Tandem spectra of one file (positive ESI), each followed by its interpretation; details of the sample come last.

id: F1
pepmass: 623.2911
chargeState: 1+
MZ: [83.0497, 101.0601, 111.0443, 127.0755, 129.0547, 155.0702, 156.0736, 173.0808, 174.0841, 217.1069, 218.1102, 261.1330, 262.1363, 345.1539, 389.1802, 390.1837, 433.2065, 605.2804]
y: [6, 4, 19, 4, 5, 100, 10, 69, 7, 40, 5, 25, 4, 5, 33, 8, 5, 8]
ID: C28H47O15+; most likely C28H46O15 as [M+H]+. No structure assigned. (p = 0.79). It comes off at 248 s.
Annotated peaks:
  605.2804 C28H45O14+ loss of H2O
  433.2065 C20H33O10+
  389.1802 C18H29O9+
  345.1539 C16H25O8+
  261.1330 C12H21O6+
  217.1069 C10H17O5+
  129.0547 C6H9O3+
  111.0443 C6H7O2+
  83.0497 C5H7O+

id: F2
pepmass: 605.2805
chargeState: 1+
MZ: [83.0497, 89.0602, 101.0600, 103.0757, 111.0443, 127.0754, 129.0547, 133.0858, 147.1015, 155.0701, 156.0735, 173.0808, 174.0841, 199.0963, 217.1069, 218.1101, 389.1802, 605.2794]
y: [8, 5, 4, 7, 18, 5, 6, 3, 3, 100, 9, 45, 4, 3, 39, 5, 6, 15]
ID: C28H45O14+; most likely C28H44O14 as [M+H]+. No structure assigned. (p = 0.71). It comes off at 247 s.
Annotated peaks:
  605.2794 precursor
  389.1802 C18H29O9+
  217.1069 C10H17O5+
  129.0547 C6H9O3+
  127.0754 C7H11O2+
  111.0443 C6H7O2+
  103.0757 C5H11O2+
  89.0602 C4H9O2+
  83.0497 C5H7O+

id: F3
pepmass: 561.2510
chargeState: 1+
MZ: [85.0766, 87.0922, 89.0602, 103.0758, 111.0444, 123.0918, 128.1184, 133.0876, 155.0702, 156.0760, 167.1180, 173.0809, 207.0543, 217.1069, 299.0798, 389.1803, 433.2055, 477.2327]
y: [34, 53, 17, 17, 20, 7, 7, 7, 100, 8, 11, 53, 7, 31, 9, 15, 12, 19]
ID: Best ion formula, uncertain: C26H41O13+. This ion alone may not settle the call. (p = 0.53). It comes off at 251 s.
Annotated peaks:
  477.2327 C22H37O11+ loss of C4H4O2
  433.2055 C20H33O10+
  389.1803 C18H29O9+
  217.1069 C10H17O5+
  111.0444 C6H7O2+
  103.0758 C5H11O2+
  89.0602 C4H9O2+

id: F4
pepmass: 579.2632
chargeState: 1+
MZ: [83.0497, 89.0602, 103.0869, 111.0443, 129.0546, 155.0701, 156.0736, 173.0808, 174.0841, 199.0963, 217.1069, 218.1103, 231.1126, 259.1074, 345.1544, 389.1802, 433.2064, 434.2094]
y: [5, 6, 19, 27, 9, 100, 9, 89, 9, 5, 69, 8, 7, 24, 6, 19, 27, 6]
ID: C26H43O14+; most likely C26H42O14 as [M+H]+. No structure assigned. (p = 0.70). It comes off at 250 s.
Annotated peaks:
  433.2064 C20H33O10+
  389.1802 C18H29O9+
  345.1544 C16H25O8+
  217.1069 C10H17O5+
  199.0963 C10H15O4+
  129.0546 C6H9O3+
  111.0443 C6H7O2+
  89.0602 C4H9O2+
  83.0497 C5H7O+
Candidates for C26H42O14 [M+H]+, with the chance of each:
  18% O=C(O)CCCCC(=O)OCCOCCOC(=O)CCCCC(=O)OCCOCCOC(=O)CCCCC(=O)O (in silico)
  82% other

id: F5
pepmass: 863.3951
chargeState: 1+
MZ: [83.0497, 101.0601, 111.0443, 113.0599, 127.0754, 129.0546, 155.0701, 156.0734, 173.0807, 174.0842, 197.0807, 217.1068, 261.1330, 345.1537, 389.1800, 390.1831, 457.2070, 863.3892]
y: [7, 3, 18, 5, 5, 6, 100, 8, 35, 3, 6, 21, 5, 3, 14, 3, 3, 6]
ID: Best ion formula, uncertain: C38H64NaO20+. This ion alone may not settle the call. (p = 0.55). It comes off at 244 s.
Annotated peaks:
  863.3892 precursor
  197.0807 C10H13O4+
  129.0546 C6H9O3+
  127.0754 C7H11O2+
  113.0599 C6H9O2+
  111.0443 C6H7O2+
  83.0497 C5H7O+

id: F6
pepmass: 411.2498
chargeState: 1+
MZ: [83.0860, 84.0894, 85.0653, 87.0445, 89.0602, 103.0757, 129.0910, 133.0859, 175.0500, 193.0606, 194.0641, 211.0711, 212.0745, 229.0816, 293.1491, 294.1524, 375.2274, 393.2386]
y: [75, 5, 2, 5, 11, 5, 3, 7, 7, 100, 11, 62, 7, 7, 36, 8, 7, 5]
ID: Candidate ion formulas, none certain: C21H35N2O6+, score 0.64. The first would be C21H34N2O6 as [M+H]+. If C21H35N2O6+: main product ions: 393.2386 C21H33N2O5+, 375.2274 C21H31N2O4+, 293.1491 C15H21N2O4+, 229.0816 C9H13N2O5+, 211.0711 C9H11N2O4+, 193.0606 C9H9N2O3+, 175.0500 C9H7N2O2+, 103.0757 C5H11O2+, 87.0445 C4H7O2+, 83.0860 C6H11+. It comes off at 252 s.

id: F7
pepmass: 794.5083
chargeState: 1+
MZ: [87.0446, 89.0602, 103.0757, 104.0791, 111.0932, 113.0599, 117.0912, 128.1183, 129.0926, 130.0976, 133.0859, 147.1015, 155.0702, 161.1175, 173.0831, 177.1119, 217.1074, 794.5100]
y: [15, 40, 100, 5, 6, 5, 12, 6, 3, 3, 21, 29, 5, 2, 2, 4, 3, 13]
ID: Best ion formula, uncertain: C36H76NO17+. (p = 0.78). It comes off at 249 s.
Annotated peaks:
  794.5100 precursor
  147.1015 C7H15O3+
  117.0912 C6H13O2+
  113.0599 C6H9O2+
  103.0757 C5H11O2+
  89.0602 C4H9O2+
  87.0446 C4H7O2+
Candidates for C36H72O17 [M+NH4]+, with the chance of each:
  39% C=CCOCCOCCOCCOCCOCCOCCOCCOCCOCCOCCOCCOCCOCCOCCOCCOCCOC
  6% C=COCCCOCCOCCOCCOCCOCCOCCOCCOCCOCCOCCOCCOCCOCCOCCOCCOC
  55% other

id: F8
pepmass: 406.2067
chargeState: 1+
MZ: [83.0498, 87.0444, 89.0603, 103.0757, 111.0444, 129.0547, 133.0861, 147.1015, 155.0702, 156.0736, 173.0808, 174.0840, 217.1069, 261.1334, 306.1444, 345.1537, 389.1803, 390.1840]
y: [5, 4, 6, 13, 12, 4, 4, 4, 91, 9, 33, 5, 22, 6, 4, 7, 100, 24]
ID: Tentatively 1,4,7,14,17-pentaoxacyclotricosane-8,13,18,23-tetrone, O=C1CCCCC(=O)OCCOC(=O)CCCCC(=O)OCCOCCO1 or a related isomer (C18H28O9, [M+NH4]+). (p = 0.51). It comes off at 255 s.
Annotated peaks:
  389.1803 C18H29O9+ loss of NH3
  345.1537 C16H25O8+ loss of C2H7NO
  261.1334 C12H21O6+
  217.1069 C10H17O5+
  147.1015 C7H15O3+
  129.0547 C6H9O3+
  111.0444 C6H7O2+
  103.0757 C5H11O2+
  89.0603 C4H9O2+
  83.0498 C5H7O+
Candidates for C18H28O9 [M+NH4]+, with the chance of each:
  36% 1,4,7,14,17-pentaoxacyclotricosane-8,13,18,23-tetrone, O=C1CCCCC(=O)OCCOC(=O)CCCCC(=O)OCCOCCO1
  64% other

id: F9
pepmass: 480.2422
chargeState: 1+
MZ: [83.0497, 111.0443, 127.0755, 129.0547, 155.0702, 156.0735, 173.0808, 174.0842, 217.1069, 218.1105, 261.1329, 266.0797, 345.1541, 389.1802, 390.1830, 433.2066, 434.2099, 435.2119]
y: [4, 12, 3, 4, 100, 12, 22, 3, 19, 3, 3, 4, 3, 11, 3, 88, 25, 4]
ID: Best ion formula, uncertain: C21H38NO11+. (p = 0.60). It comes off at 247 s.
Annotated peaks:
  433.2066 C20H33O10+ loss of CH5NO
  389.1802 C18H29O9+ loss of C3H9NO2
  217.1069 C10H17O5+
  111.0443 C6H7O2+
  83.0497 C5H7O+

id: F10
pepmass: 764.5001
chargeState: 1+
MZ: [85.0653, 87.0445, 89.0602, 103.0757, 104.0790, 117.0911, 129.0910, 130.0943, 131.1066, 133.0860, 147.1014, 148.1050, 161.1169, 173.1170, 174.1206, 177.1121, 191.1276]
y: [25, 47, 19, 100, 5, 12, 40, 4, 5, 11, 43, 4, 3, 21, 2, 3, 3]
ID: C35H74NO16+; most likely C35H70O16 as [M+NH4]+. No structure assigned. (p = 0.85). It comes off at 253 s.
Annotated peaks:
  173.1170 C9H17O3+
  147.1014 C7H15O3+
  131.1066 C7H15O2+
  129.0910 C7H13O2+
  117.0911 C6H13O2+
  103.0757 C5H11O2+
  89.0602 C4H9O2+
  87.0445 C4H7O2+
  85.0653 C5H9O+

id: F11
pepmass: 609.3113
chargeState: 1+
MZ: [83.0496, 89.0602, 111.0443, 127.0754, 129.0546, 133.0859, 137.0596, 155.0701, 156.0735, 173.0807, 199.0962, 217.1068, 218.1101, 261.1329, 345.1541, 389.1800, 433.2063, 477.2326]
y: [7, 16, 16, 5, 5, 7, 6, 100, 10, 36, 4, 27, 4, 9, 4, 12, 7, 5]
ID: Best ion formula, uncertain: C28H49O14+. (p = 0.85). It comes off at 256 s.
Annotated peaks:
  477.2326 C22H37O11+
  433.2063 C20H33O10+
  389.1800 C18H29O9+
  261.1329 C12H21O6+
  217.1068 C10H17O5+
  199.0962 C10H15O4+
  137.0596 C8H9O2+
  129.0546 C6H9O3+
  127.0754 C7H11O2+
  111.0443 C6H7O2+
  89.0602 C4H9O2+
  83.0496 C5H7O+

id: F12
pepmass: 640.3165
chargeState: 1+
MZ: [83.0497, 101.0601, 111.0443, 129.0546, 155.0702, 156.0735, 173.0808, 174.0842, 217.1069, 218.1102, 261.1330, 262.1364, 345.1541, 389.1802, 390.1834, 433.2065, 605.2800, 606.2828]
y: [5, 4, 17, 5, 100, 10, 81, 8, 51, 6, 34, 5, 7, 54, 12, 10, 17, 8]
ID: C28H50NO15+; most likely C28H46O15 as [M+NH4]+. No structure assigned. (p = 0.80). It comes off at 248 s.
Annotated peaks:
  605.2800 C28H45O14+ loss of H2O + NH3
  433.2065 C20H33O10+
  389.1802 C18H29O9+
  345.1541 C16H25O8+
  261.1330 C12H21O6+
  217.1069 C10H17O5+
  129.0546 C6H9O3+
  111.0443 C6H7O2+
  83.0497 C5H7O+

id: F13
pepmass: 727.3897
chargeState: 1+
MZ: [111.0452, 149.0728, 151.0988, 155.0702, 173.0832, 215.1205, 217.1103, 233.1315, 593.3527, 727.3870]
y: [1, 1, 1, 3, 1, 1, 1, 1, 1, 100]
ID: Best ion formula, uncertain: C32H64KO15+. This ion alone may not settle the call. (p = 0.62). It comes off at 245 s.
Annotated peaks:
  727.3870 precursor
  593.3527 C29H53O12+
  215.1205 C13H20K+
  149.0728 C8H14K+
  111.0452 C6H7O2+

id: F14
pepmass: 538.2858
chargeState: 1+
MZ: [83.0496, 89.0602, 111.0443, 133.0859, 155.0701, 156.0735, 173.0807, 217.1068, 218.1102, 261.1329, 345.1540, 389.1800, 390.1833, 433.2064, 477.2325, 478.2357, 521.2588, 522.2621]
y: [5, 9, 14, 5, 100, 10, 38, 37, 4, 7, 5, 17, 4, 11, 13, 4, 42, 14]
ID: C24H44NO12+; most likely C24H40O12 as [M+NH4]+. No structure assigned. Class: Carboxylic acids and derivatives. (p = 0.88). It comes off at 251 s.
Annotated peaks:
  521.2588 C24H41O12+ loss of NH3
  477.2325 C22H37O11+ loss of C2H7NO
  433.2064 C20H33O10+
  389.1800 C18H29O9+
  345.1540 C16H25O8+
  261.1329 C12H21O6+
  217.1068 C10H17O5+
  111.0443 C6H7O2+
  89.0602 C4H9O2+
  83.0496 C5H7O+

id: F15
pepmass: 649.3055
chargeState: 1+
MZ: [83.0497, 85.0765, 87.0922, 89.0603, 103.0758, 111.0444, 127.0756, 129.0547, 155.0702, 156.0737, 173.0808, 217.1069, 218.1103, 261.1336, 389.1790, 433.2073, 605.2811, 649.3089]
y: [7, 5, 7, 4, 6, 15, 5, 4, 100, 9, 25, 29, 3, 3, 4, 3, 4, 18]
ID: Best ion formula, uncertain: C30H49O15+. (p = 0.66). It comes off at 252 s.
Annotated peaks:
  649.3089 precursor
  605.2811 C28H45O14+ loss of C2H4O
  389.1790 C18H29O9+
  217.1069 C10H17O5+
  129.0547 C6H9O3+
  127.0756 C7H11O2+
  111.0444 C6H7O2+
  103.0758 C5H11O2+
  83.0497 C5H7O+
Candidates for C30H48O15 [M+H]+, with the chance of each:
  22% O=C1CCCCC(=O)OCCOCCOC(=O)CCCCC(=O)OCCOCCOC(=O)CCCCC(=O)OCCOCCO1 (in silico)
  78% other

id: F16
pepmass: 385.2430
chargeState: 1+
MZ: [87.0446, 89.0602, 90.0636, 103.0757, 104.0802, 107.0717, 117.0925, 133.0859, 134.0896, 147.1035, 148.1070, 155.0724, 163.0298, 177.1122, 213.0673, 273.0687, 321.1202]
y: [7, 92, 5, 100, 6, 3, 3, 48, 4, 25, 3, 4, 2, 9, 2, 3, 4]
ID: Tentatively COCCOCCOCCOCCOCCOCCOCCOCCO (C17H36O9, [M+H]+). Class: Organooxygen compounds. (p = 0.53). It comes off at 250 s.
Annotated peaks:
  177.1122 C8H17O4+
  103.0757 C5H11O2+
  89.0602 C4H9O2+
  87.0446 C4H7O2+
Candidates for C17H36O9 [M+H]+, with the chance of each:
  53% COCCOCCOCCOCCOCCOCCOCCOCCO
  47% other

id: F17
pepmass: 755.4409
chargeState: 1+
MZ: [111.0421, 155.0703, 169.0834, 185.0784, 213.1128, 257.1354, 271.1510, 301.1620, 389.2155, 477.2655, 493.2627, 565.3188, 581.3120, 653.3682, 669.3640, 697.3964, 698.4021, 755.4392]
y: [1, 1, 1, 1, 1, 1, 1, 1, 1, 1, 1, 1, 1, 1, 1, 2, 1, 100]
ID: C34H68NaO16+; most likely C34H68O16 as [M+Na]+. No structure assigned. (p = 0.71). It comes off at 245 s.
Annotated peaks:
  755.4392 precursor
  697.3964 C31H62NaO15+ loss of C3H6O
  669.3640 C29H58NaO15+ loss of C5H10O
  581.3120 C25H50NaO13+
  565.3188 C25H50NaO12+
  493.2627 C21H42NaO11+
  477.2655 C21H42NaO10+
  301.1620 C13H26NaO6+
  271.1510 C12H24NaO5+
  257.1354 C11H22NaO5+
  213.1128 C11H17O4+
  185.0784 C7H14NaO4+
  169.0834 C7H14NaO3+
  111.0421 C4H8NaO2+
Candidates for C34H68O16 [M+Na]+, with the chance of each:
  41% C=CCOCCOCCOCCOCCOCCOCCOCCOCCOCCOCCOCCOCCOCCOCCOCCOC
  3% C=COCCCOCCOCCOCCOCCOCCOCCOCCOCCOCCOCCOCCOCCOCCOCCOC
  56% other

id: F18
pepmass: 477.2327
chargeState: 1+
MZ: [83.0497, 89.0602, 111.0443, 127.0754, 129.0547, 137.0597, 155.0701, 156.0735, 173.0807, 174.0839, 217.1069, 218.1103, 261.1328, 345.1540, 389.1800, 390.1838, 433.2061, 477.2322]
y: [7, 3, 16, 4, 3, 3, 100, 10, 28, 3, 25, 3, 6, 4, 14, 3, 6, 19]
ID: C22H37O11+; most likely C22H36O11 as [M+H]+. No structure assigned. (p = 0.79). It comes off at 251 s.
Annotated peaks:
  477.2322 precursor
  433.2061 C20H33O10+ loss of C2H4O
  389.1800 C18H29O9+ loss of C4H8O2
  261.1328 C12H21O6+
  217.1069 C10H17O5+
  127.0754 C7H11O2+
  111.0443 C6H7O2+
  83.0497 C5H7O+
Candidates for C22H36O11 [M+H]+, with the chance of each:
  20% O=C1CCCCC(=O)OCCOCCOC(=O)CCCCC(=O)OCCOCCOCCO1 (in silico)
  80% other

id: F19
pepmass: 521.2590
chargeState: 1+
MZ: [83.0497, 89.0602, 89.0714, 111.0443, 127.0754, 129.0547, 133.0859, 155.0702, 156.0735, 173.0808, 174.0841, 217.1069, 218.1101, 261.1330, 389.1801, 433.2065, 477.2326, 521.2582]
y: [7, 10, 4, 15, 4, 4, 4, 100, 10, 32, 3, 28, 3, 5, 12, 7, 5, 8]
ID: C24H41O12+; most likely C24H40O12 as [M+H]+. No structure assigned. Class: Carboxylic acids and derivatives. (p = 0.77). It comes off at 251 s.
Annotated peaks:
  521.2582 precursor
  477.2326 C22H37O11+ loss of C2H4O
  433.2065 C20H33O10+ loss of C4H8O2
  389.1801 C18H29O9+
  261.1330 C12H21O6+
  217.1069 C10H17O5+
  129.0547 C6H9O3+
  127.0754 C7H11O2+
  111.0443 C6H7O2+
  89.0602 C4H9O2+
  83.0497 C5H7O+

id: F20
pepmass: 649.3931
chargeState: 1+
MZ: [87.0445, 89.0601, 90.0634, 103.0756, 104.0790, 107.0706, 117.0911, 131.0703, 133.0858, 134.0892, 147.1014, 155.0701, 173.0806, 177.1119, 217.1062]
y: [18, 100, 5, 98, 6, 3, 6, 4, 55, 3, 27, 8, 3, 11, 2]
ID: Candidate ion formulas, none certain: C36H57O10+, score 0.15. Low-mass fragments fit 89.0601 C4H9O2+, 87.0445 C4H7O2+. It comes off at 243 s.

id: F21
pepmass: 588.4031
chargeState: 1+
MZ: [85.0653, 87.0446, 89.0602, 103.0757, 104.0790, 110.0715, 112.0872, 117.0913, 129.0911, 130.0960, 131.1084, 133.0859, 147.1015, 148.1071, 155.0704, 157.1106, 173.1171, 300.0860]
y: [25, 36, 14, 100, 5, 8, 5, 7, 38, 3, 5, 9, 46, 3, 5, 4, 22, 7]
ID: Low-mass fragments fit 89.0602 C4H9O2+, 87.0446 C4H7O2+. It comes off at 247 s.

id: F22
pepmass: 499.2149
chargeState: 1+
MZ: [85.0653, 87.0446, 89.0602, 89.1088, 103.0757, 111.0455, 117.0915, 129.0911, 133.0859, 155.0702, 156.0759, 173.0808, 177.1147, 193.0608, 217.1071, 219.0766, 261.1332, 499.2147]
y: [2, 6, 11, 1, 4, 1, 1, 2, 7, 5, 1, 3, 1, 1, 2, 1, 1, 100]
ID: C22H36NaO11+; most likely C22H36O11 as [M+Na]+. No structure assigned. Class: Carboxylic acids and derivatives. This ion alone may not settle the call. (p = 0.88). It comes off at 254 s.
Annotated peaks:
  499.2147 precursor
  217.1071 C10H17O5+
  129.0911 C7H13O2+
  117.0915 C6H13O2+
  111.0455 C6H7O2+
  103.0757 C5H11O2+
  89.0602 C4H9O2+
  87.0446 C4H7O2+
  85.0653 C5H9O+

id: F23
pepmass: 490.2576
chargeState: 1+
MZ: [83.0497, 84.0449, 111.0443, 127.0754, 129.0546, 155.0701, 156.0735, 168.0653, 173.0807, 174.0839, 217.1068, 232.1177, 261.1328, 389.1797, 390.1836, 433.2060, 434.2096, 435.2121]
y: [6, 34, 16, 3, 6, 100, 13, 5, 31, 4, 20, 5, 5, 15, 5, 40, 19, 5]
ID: Candidate ion formulas, none certain: C30H36NO5+, score 0.51. If C30H36NO5+: fragments: 232.1177 C10H18NO5+, 217.1068 C10H17O5+, 168.0653 C8H10NO3+, 129.0546 C6H9O3+, 111.0443 C6H7O2+, 84.0449 C4H6NO+, 83.0497 C5H7O+. It comes off at 243 s.

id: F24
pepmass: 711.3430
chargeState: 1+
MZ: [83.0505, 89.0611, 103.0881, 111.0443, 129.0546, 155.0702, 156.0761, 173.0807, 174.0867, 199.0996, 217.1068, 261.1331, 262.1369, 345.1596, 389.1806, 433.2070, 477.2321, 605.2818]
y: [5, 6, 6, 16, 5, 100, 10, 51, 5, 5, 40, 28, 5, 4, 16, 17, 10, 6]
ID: Best ion formula, uncertain: C32H55O17+. (p = 0.55). It comes off at 254 s.
Annotated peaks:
  605.2818 C28H45O14+
  477.2321 C22H37O11+
  433.2070 C20H33O10+
  389.1806 C18H29O9+
  261.1331 C12H21O6+
  217.1068 C10H17O5+
  129.0546 C6H9O3+
  111.0443 C6H7O2+
  89.0611 C4H9O2+
  83.0505 C5H7O+

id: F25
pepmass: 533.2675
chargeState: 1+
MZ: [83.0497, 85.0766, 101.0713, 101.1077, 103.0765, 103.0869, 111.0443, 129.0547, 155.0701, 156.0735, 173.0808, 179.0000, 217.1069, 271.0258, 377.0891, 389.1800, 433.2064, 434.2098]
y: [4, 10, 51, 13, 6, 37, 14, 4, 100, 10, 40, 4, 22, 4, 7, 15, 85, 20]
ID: Low-mass fragments fit 103.0869 C4H11N2O+, 103.0765 C5H11O2+, 101.1077 C5H13N2+, 101.0713 C4H9N2O+, 85.0766 C4H9N2+. It comes off at 246 s.

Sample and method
Organism: Homo sapiens
Mass spectrometer: Q Exactive
Study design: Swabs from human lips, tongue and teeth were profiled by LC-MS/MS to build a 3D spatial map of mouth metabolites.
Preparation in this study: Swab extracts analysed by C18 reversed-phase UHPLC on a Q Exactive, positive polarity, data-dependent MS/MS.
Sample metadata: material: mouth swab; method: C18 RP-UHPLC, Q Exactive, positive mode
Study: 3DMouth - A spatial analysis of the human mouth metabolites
Tags: Human, Swab, Mouth, Teeth
Repository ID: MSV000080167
